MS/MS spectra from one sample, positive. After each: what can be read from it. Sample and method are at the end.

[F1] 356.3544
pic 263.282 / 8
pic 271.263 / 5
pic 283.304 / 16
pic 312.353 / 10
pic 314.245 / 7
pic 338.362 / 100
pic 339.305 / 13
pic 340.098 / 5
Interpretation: Ion formula probably C22H46NO2+. Some main peaks are unassigned, so the spectrum may be mixed. It comes off at 31.4 min.

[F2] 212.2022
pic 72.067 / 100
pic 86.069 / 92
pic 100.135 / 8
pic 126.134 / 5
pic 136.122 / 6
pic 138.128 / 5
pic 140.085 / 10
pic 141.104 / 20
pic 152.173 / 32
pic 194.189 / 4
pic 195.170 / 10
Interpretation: Ion formula probably C13H26NO+. This scan alone may not settle the call. Some main peaks are unassigned, so the spectrum may be mixed. It comes off at 31.4 min.

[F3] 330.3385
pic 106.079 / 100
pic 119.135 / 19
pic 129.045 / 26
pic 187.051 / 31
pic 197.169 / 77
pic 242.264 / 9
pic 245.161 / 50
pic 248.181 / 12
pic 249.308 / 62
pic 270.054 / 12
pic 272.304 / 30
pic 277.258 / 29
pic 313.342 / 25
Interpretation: Ion formula C20H44NO2+; adduct and structure open. Some main peaks are unassigned, so the spectrum may be mixed. It comes off at 31.4 min.

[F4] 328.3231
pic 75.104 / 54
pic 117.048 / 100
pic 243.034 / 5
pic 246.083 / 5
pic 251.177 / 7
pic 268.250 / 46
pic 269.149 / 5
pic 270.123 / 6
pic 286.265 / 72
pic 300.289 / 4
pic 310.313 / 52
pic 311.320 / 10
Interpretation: Ion formula probably C20H42NO2+. Some main peaks are unassigned, so the spectrum may be mixed. It comes off at 31.5 min.

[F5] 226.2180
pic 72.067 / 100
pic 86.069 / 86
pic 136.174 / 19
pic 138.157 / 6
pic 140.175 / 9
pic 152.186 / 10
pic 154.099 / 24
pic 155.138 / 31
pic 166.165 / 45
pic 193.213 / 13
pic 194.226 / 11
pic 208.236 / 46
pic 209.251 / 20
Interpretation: Ion formula probably C14H28NO+. This scan alone may not settle the call. Some main peaks are unassigned, so the spectrum may be mixed. It comes off at 31.5 min.

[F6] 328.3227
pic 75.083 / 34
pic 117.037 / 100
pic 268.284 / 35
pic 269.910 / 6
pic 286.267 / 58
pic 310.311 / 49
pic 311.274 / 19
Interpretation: Ion formula C20H42NO2+; adduct and structure open. Some main peaks are unassigned, so the spectrum may be mixed. It comes off at 31.3 min.

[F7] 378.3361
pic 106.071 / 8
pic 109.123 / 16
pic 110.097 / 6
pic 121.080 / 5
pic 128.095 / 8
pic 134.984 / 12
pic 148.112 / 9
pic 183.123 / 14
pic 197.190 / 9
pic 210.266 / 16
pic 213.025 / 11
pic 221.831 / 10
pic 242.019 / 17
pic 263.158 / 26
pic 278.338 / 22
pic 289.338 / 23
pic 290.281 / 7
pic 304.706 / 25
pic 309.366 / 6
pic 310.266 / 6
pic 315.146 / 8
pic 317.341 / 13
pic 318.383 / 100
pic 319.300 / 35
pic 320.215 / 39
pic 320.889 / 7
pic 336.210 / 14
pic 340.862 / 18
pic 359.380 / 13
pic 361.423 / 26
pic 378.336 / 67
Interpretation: Ion formula C22H45NNaO2+; adduct and structure open. This ion alone may not settle the call. Some main peaks are unassigned, so the spectrum may be mixed. It comes off at 31.5 min.

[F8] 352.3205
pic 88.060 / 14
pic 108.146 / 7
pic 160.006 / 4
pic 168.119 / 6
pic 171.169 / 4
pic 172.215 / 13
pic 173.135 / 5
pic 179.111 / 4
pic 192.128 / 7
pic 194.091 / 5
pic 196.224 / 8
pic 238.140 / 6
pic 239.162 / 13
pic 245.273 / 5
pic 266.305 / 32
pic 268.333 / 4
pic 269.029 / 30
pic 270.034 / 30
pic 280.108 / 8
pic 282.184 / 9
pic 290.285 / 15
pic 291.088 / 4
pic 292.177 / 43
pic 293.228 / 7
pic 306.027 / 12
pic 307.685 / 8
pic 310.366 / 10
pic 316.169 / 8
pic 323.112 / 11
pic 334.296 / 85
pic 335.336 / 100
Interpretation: Ion formula probably C20H43NNaO2+. This ion alone may not settle the call. Some main peaks are unassigned, so the spectrum may be mixed. It comes off at 31.5 min.

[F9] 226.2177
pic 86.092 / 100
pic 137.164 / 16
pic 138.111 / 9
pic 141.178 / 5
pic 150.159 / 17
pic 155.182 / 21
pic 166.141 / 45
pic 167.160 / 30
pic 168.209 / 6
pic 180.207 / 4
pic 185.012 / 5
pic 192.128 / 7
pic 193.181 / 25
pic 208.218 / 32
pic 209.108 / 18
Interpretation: Ion formula probably C14H28NO+. This scan alone may not settle the call. Some main peaks are unassigned, so the spectrum may be mixed. It comes off at 31.3 min.

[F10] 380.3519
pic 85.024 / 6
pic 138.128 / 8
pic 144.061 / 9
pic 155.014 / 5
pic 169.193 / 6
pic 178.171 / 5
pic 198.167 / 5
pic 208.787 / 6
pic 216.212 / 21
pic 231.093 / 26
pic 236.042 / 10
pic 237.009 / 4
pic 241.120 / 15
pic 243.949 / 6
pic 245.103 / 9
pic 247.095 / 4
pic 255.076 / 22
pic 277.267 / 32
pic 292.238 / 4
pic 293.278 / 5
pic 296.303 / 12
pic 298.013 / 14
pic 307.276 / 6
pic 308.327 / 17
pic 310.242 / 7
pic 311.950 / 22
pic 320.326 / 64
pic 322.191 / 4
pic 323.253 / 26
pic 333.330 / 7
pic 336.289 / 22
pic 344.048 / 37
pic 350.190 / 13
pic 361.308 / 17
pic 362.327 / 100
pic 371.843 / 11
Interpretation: Ion formula C22H47NNaO2+; adduct and structure open. This ion alone may not settle the call. Some main peaks are unassigned, so the spectrum may be mixed. It comes off at 31.5 min.

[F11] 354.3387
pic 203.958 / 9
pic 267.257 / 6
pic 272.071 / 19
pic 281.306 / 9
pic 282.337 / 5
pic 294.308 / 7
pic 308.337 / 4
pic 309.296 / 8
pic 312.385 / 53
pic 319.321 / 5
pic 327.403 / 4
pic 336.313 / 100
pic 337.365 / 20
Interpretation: Ion formula probably C22H44NO2+. Some main peaks are unassigned, so the spectrum may be mixed. It comes off at 31.4 min.

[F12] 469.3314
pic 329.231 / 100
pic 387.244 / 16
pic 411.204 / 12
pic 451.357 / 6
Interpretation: Ion formula probably C28H46NaO4+. This scan alone may not settle the call. Some main peaks are unassigned, so the spectrum may be mixed. It comes off at 31.4 min.

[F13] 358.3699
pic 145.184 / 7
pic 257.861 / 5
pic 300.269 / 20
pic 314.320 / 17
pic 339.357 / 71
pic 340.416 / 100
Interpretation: Ion formula probably C22H48NO2+. It comes off at 31.6 min.

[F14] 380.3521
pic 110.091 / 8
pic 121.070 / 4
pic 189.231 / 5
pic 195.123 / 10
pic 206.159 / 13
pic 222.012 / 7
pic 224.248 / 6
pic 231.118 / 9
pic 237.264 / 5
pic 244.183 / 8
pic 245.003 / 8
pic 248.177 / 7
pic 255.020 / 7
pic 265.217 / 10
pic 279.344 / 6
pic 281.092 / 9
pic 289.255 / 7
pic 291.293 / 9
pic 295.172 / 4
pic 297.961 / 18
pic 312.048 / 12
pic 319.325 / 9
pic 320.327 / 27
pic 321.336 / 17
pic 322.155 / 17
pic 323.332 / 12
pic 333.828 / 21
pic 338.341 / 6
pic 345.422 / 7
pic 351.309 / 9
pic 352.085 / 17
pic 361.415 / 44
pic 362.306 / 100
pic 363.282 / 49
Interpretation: Ion formula probably C22H47NNaO2+. This ion alone may not settle the call. It comes off at 31.6 min.

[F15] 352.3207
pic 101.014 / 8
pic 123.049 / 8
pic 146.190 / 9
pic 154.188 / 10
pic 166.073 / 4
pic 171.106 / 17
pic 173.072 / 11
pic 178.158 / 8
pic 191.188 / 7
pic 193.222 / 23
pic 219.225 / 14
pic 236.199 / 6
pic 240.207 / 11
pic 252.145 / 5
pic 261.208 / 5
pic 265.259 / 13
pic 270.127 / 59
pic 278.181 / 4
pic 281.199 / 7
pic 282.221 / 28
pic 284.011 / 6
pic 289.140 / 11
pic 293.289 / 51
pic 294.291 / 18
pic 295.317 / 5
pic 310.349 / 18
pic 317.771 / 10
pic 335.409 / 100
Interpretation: Ion formula probably C20H43NNaO2+. This ion alone may not settle the call. Some main peaks are unassigned, so the spectrum may be mixed. It comes off at 31.4 min.

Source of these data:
Source: Homo sapiens
Instrument: LTQ Orbitrap Velos
Material: cells
Time: 48 h
Strain: HEK293T
Treatment: viral protein orf9c plasmid
Title: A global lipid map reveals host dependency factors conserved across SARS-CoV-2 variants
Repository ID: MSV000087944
